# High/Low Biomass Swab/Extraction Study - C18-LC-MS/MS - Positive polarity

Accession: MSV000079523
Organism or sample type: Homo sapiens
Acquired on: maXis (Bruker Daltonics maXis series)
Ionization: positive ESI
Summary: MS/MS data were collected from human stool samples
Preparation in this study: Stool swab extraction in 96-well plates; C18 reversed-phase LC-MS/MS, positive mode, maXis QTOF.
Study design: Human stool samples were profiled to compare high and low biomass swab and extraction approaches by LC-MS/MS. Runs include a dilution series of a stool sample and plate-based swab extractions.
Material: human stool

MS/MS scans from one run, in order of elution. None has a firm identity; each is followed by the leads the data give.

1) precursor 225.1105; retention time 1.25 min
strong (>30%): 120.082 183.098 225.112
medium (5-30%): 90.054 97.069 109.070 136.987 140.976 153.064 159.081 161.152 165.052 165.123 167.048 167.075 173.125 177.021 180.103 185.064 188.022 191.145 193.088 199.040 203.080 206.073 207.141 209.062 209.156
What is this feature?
By mass alone: 120.082 C8H10N+, 90.054 C3H8NO2+.

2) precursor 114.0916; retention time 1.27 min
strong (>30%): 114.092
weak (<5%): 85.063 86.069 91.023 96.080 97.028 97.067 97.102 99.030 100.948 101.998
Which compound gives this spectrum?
Ion C6H12NO+, likely [M+H]+ of C6H11NO; structure open.

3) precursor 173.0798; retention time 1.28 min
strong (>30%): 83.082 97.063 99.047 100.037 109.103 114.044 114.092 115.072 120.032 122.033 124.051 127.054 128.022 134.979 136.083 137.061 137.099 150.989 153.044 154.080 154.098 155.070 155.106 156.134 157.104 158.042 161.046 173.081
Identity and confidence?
Precursor loses H2O to 155.070, C2H7N to 128.022.

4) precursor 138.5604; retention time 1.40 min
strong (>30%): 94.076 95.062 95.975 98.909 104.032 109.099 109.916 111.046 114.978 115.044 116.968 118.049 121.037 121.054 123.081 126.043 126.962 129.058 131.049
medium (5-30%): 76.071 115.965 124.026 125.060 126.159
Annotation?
No annotation.

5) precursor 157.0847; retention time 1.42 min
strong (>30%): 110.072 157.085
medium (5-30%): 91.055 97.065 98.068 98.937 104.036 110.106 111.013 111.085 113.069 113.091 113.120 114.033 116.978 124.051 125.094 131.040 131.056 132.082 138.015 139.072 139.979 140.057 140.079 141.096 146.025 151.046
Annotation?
Tentative composition C6H14NaO3+. This ion alone may not settle the call. Much of the strong signal is not assigned to this ion.

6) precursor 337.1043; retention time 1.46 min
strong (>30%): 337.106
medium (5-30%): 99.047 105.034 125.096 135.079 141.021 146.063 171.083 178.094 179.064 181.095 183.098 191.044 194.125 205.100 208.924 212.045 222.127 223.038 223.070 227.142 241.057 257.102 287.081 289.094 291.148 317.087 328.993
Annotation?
Composition C18H18NaO5+; not identified further. This ion alone may not settle the call.

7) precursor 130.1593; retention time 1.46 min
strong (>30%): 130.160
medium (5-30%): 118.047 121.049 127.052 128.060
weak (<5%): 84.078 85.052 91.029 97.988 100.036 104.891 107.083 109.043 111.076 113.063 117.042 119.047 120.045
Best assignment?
Tentative composition C8H20N+.

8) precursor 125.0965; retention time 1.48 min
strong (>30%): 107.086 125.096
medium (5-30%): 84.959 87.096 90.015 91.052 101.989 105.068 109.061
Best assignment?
Tentative composition C8H13O+. This scan alone may not settle the call.

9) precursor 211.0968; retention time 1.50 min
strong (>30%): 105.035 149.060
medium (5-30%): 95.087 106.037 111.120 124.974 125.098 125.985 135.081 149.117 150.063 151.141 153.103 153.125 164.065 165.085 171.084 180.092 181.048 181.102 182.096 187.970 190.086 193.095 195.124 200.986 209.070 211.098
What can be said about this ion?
Ion C11H15O4+, likely [M+H]+ of C11H14O4; structure open. Estimated probability 0.82.
Chance of each structure for C11H14O4 [M+H]+: 2-(2-Hydroxyethoxy)ethyl benzoate, O=C(OCCOCCO)c1ccccc1, p=37% | not listed, p=63%
Peak assignments: 95.087 C7H11+ | 105.035 C7H5O+ | 135.081 C9H11O+ loss of C2H4O3 | 149.060 C9H9O2+ loss of C2H6O2 | 181.048 C9H9O4+ loss of C2H6 | 211.098 C11H15O4+ precursor

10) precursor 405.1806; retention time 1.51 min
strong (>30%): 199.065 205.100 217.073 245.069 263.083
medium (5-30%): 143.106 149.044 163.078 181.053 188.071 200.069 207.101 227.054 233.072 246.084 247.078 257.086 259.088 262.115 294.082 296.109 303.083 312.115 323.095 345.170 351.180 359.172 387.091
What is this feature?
Formula candidates: C16H29N4O6S+ (96% of fragment height).

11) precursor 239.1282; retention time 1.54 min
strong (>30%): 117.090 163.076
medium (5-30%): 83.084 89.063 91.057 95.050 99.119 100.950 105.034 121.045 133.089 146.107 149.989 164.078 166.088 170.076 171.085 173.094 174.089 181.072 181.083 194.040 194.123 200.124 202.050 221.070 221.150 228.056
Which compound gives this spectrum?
Tentative composition C13H19O4+. Much of the strong signal is not assigned to this ion.

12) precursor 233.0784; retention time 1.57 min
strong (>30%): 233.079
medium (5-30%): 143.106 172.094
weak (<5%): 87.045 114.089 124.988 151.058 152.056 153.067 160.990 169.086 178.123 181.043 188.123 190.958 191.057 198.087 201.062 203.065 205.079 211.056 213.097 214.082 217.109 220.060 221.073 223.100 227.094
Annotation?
Tentative composition C11H14NaO4+. This ion alone may not settle the call.

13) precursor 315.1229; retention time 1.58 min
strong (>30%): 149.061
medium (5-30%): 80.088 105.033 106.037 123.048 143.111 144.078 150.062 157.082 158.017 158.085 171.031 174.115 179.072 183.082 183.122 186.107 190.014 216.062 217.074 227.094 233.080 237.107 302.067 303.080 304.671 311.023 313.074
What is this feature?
Ion C18H19O5+, likely [M+H]+ of C18H18O5; structure open. Much of the strong signal is not assigned to this ion.

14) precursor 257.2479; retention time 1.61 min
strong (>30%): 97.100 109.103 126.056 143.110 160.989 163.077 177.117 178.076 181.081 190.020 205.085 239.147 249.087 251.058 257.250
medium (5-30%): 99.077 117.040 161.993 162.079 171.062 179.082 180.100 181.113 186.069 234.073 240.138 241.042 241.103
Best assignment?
Tentative composition C16H33O2+. Much of the strong signal is not assigned to this ion.

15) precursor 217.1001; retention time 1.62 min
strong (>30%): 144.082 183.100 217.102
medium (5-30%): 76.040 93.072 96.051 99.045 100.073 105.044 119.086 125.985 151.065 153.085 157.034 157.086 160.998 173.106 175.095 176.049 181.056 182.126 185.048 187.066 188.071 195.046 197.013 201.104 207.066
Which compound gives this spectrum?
By mass alone: 99.045 C5H7O2+, 76.040 C2H6NO2+.

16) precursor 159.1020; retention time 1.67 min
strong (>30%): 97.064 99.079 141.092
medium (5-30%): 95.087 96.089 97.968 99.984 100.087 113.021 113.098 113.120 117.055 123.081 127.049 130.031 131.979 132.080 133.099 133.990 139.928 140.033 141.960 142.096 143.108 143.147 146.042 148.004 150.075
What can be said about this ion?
Ion C8H15O3+, likely [M+H]+ of C8H14O3; structure open. Estimated probability 0.75.
Peak assignments: 95.087 C7H11+ loss of CH2O2 + H2O | 97.064 C6H9O+ loss of C2H6O2 | 99.079 C6H11O+ loss of C2H4O2 | 117.055 C5H9O3+ loss of C3H6 | 123.081 C8H11O+ loss of 2 H2O | 141.092 C8H13O2+ loss of H2O

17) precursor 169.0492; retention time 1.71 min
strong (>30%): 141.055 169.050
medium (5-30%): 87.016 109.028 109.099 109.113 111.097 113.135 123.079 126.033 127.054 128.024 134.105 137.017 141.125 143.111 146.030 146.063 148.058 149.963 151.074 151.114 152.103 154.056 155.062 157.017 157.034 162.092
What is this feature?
Tentative composition C8H9O4+.

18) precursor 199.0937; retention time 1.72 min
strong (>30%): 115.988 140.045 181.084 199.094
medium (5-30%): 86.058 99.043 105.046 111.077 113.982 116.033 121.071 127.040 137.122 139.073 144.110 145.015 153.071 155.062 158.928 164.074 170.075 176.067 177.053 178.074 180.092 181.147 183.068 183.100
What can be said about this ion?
Precursor loses H2O to 181.084, C2H4O2 to 139.073.

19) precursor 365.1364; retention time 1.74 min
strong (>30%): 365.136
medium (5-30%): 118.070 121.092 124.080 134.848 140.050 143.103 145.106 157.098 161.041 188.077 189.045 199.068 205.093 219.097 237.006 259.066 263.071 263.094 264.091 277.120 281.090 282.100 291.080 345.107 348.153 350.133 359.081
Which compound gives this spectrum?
Tentative composition C20H22NaO5+. This ion alone may not settle the call. Much of the strong signal is not assigned to this ion.
